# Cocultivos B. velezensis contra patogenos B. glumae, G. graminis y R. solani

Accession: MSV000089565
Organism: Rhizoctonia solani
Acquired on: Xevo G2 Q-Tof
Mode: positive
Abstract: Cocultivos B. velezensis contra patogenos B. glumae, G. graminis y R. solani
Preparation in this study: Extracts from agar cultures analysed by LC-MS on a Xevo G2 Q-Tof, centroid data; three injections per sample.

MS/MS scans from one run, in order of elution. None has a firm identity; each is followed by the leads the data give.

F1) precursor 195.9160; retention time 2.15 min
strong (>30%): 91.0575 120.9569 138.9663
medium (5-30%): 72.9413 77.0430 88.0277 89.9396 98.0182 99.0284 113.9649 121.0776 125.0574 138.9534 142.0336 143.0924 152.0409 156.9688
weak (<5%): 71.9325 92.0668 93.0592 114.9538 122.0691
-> Likely inorganic or metal-containing ion. This scan alone may not settle the call. Estimated probability 0.78.

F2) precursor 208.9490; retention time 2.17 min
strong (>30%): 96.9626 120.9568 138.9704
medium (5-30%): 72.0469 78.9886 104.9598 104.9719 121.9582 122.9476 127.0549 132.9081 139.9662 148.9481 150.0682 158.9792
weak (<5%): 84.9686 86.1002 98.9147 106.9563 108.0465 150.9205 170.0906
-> Likely inorganic or metal-containing ion. Estimated probability 0.80.

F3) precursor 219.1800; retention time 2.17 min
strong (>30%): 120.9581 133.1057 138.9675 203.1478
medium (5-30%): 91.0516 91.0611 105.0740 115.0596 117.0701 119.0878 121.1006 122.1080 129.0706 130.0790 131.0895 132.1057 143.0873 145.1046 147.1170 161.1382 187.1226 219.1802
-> Formula: undetermined. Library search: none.

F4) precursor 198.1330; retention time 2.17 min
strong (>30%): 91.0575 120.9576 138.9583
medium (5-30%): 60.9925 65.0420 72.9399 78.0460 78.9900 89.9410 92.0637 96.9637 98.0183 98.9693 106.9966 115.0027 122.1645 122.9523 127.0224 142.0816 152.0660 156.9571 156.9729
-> Best ion formula, uncertain: C11H20NS+. This scan alone may not settle the call. Some main peaks are unassigned, so the spectrum may be mixed.

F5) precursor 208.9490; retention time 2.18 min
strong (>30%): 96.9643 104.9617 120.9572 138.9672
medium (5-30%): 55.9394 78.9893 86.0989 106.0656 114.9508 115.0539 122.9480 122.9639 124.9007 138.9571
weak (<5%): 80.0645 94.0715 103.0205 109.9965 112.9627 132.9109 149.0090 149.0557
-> Likely inorganic or metal-containing ion. Estimated probability 0.65.

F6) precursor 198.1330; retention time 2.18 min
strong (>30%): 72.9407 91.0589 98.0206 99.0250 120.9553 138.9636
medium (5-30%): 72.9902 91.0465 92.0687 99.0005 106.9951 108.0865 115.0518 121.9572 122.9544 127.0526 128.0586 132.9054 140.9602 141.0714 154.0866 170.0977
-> Best ion formula, uncertain: C11H20NS+. This scan alone may not settle the call. Some main peaks are unassigned, so the spectrum may be mixed.

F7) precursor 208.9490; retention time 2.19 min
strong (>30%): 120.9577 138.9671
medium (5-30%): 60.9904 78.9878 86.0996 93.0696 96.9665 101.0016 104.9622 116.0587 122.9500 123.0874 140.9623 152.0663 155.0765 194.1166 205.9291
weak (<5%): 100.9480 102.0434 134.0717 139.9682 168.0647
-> Likely inorganic or metal-containing ion. This scan alone may not settle the call. Estimated probability 0.78.

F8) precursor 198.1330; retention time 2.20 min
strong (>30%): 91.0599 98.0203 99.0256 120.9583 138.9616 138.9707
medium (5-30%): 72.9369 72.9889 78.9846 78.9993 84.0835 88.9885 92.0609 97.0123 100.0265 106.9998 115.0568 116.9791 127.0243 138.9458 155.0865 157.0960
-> Best ion formula, uncertain: C11H20NS+. This scan alone may not settle the call. Some main peaks are unassigned, so the spectrum may be mixed.

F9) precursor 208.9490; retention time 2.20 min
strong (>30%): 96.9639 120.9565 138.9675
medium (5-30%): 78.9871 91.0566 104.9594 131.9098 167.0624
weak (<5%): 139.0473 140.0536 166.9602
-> Likely inorganic or metal-containing ion. Estimated probability 0.80.

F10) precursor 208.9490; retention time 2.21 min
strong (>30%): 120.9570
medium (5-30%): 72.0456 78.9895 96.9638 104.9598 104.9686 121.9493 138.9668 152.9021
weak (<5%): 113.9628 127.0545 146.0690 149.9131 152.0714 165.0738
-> Likely inorganic or metal-containing ion. Estimated probability 0.80.

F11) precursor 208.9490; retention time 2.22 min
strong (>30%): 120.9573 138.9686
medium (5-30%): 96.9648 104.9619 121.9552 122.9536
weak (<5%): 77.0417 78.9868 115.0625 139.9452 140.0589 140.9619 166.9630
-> Likely inorganic or metal-containing ion. Estimated probability 0.80.

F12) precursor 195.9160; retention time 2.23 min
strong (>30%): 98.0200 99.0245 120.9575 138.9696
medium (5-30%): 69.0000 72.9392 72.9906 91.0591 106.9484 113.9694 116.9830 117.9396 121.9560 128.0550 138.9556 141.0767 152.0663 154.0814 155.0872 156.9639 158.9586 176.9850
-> Likely inorganic or metal-containing ion. This scan alone may not settle the call. Estimated probability 0.78.

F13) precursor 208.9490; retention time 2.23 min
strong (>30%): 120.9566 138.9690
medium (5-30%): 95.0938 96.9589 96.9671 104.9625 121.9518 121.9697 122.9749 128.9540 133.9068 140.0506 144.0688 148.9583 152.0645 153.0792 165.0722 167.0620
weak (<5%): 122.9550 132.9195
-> Likely inorganic or metal-containing ion. Estimated probability 0.65.

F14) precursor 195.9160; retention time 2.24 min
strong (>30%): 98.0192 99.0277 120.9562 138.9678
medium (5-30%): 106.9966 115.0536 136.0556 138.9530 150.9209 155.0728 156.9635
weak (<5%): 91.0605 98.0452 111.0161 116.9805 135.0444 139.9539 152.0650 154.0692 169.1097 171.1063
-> Likely inorganic or metal-containing ion. This scan alone may not settle the call. Estimated probability 0.78.

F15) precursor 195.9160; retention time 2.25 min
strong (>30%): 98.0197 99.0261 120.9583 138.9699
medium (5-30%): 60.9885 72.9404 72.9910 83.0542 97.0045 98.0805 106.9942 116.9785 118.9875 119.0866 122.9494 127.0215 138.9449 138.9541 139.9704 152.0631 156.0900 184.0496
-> Likely inorganic or metal-containing ion. This scan alone may not settle the call. Estimated probability 0.78.

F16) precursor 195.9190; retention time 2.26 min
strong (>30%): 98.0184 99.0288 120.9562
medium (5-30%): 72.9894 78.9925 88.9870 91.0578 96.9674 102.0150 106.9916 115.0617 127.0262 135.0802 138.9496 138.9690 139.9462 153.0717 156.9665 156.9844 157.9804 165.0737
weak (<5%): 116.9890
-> Likely inorganic or metal-containing ion. This scan alone may not settle the call. Estimated probability 0.78.

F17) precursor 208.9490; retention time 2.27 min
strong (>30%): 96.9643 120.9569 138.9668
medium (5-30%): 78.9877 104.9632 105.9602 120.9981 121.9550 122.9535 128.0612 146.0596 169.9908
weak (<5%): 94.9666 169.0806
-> Likely inorganic or metal-containing ion. Estimated probability 0.80.

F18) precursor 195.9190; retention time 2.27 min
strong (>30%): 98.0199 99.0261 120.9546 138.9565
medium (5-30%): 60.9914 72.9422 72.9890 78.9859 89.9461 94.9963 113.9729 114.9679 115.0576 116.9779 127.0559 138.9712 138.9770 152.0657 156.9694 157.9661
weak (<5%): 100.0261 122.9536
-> Likely inorganic or metal-containing ion. This scan alone may not settle the call. Estimated probability 0.78.

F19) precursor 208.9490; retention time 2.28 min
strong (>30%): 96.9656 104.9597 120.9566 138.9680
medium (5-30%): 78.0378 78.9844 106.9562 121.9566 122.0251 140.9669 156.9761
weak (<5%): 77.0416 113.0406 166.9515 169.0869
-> Likely inorganic or metal-containing ion. Estimated probability 0.80.

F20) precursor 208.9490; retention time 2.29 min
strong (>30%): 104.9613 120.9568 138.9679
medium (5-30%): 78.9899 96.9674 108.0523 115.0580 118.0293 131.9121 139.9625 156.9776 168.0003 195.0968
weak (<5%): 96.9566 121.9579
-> Likely inorganic or metal-containing ion. Estimated probability 0.80.

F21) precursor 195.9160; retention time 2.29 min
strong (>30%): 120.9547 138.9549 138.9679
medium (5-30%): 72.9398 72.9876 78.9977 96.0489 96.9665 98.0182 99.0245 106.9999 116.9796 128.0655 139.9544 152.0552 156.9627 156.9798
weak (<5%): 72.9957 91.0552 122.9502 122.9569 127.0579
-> Likely inorganic or metal-containing ion. This scan alone may not settle the call. Estimated probability 0.78.

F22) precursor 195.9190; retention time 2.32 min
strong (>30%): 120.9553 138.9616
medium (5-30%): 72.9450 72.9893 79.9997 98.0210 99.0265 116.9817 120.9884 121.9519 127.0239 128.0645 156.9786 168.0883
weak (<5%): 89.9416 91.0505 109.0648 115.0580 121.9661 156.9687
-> Likely inorganic or metal-containing ion. This scan alone may not settle the call. Estimated probability 0.78.
